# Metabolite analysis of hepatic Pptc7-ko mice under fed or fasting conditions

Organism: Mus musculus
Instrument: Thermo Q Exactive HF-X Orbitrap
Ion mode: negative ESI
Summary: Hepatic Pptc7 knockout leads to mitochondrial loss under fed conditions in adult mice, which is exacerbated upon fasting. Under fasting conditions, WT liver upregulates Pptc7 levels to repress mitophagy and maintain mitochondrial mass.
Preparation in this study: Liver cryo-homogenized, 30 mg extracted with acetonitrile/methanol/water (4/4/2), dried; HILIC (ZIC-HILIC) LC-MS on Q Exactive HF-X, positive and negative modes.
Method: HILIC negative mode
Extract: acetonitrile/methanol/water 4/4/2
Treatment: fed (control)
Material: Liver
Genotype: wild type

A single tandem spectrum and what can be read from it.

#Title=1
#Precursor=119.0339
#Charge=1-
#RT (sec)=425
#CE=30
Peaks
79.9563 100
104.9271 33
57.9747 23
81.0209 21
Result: Likely inorganic or metal-containing ion.
